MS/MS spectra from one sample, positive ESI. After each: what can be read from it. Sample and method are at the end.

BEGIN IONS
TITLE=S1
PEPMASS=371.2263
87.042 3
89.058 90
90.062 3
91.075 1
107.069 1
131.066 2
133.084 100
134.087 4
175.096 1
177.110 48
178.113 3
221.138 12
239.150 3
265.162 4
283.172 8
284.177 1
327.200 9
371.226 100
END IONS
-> Composition C16H35O9+; not identified further. This scan alone may not settle the call. Retention 160 s.

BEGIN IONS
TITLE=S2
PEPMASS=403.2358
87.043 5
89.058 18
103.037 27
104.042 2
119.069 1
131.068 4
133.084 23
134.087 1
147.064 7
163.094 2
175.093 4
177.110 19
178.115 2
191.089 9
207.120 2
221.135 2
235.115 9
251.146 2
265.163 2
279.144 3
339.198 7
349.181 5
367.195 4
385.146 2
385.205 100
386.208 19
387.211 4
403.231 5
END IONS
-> Reads as magnesium adduct ion (MgC14H36N4O6Na+). Retention 161 s.

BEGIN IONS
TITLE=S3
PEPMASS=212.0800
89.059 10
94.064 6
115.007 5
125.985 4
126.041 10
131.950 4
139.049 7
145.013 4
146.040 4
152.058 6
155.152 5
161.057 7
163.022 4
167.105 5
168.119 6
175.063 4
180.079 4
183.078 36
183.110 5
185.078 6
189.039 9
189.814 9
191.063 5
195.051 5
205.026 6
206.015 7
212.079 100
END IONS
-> Precursor loses C2H4O2 to 152.058. Low-mass fragments fit 94.064 C6H8N+, 89.059 C4H9O2+. Retention 161 s.

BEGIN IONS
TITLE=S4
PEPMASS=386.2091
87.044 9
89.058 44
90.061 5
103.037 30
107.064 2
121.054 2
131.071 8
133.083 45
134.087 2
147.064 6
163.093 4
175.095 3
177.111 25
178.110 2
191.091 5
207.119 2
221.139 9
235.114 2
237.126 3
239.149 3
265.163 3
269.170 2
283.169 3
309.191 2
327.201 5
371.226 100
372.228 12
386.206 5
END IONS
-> Reads as magnesium adduct ion (MgC13H34N2O9+). Retention 162 s.

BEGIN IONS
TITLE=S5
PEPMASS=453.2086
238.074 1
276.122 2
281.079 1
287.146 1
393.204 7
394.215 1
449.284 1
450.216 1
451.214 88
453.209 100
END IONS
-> Ion formula probably C24H31F2O6+. This scan alone may not settle the call. Retention 167 s.

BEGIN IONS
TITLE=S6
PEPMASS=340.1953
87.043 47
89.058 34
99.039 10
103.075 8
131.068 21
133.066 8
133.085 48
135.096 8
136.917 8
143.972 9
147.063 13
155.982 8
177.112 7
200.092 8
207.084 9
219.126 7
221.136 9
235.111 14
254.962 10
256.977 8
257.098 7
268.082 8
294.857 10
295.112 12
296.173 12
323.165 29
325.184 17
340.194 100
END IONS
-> Ion formula probably C14H30NO8+. This scan alone may not settle the call. Retention 170 s.

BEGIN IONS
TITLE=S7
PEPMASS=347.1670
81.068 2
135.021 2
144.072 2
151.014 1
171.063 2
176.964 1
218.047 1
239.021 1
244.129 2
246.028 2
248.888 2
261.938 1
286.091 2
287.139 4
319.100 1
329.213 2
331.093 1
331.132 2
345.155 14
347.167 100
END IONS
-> Ion formula probably C14H28NaO8+. Another ion of the same compound would help confirm this. Retention 171 s.

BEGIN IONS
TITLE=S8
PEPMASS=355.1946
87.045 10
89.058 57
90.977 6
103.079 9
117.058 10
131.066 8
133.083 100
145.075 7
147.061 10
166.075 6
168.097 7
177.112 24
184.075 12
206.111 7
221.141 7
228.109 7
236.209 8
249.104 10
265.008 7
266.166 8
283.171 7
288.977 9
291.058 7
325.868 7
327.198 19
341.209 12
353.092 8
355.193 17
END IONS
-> Ion formula probably C15H31O9+. This scan alone may not settle the call. Retention 171 s.

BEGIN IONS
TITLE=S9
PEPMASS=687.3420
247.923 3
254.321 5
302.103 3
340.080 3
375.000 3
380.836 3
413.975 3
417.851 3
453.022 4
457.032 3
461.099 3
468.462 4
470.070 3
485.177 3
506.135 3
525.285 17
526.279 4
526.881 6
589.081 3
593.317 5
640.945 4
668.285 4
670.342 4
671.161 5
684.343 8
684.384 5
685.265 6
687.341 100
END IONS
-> Ion formula probably C28H56NaO17+. This scan alone may not settle the call. Retention 171 s.

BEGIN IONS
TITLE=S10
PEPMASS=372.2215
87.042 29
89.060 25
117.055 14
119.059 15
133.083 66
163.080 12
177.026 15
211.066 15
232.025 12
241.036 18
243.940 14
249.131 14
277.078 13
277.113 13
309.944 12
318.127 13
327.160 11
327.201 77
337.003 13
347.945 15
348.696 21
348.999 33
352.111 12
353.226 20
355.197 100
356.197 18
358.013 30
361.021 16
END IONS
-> Composition C15H34NO9+; not identified further. This scan alone may not settle the call. Much of the strong signal is not assigned to this ion. Retention 172 s.

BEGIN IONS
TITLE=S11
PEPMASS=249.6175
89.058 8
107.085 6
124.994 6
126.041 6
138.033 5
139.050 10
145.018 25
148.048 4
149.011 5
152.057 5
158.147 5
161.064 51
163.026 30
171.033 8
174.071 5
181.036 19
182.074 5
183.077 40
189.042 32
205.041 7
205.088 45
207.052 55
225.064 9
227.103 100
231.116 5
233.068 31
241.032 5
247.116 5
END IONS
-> No confident match or formula. Retention 174 s.

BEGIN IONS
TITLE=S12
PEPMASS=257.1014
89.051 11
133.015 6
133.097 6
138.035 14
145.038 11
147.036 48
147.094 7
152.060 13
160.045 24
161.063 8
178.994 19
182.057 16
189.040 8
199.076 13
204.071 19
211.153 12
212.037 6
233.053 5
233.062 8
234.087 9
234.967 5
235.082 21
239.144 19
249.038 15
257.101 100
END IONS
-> Precursor loses C5H8 to 189.040. Low-mass fragments fit 133.097 C5H13N2O2+. Retention 174 s.

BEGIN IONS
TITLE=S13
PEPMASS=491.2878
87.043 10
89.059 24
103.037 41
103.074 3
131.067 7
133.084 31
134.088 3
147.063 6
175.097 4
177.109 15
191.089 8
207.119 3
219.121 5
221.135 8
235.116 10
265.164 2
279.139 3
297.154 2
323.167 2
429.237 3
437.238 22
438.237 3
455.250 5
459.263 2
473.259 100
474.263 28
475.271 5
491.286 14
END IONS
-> Low-mass fragments fit 89.059 C4H9O2+, 87.043 C4H7O2+. Retention 175 s.

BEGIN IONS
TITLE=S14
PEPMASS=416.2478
89.059 38 C4H9O2+
133.083 70
133.161 4
161.134 5
176.093 4
177.109 22
193.012 4
196.971 4
205.093 5
205.117 4
221.137 9 C10H21O5+
260.315 5
265.165 4 C12H25O6+
278.072 4
283.173 12
327.199 10 C14H31O8+
334.001 4
371.080 5
371.225 78 C16H35O9+
372.228 13
375.059 4
392.054 4
394.342 5
395.179 4
399.220 100 C17H35O10+
400.228 20
414.220 4
416.249 70 precursor
END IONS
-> Ion formula probably C17H38NO10+. Another ion of the same compound would help confirm this. Retention 176 s.

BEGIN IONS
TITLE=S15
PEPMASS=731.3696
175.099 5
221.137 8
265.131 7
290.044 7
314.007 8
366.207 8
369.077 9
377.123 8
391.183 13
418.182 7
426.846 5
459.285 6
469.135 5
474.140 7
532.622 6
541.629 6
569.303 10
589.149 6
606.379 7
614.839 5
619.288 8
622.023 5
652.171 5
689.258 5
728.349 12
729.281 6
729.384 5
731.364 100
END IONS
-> Ion formula probably C30H60NaO18+. Another ion of the same compound would help confirm this. Retention 177 s.

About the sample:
Organism: Homo sapiens
Acquired on: maXis
Study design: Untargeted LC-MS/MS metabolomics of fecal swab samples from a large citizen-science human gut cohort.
Material: feces
Clinical group: healthy
Extract: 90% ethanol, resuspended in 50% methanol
Dataset: AmericanGut3K dataset
Tags: Fecal
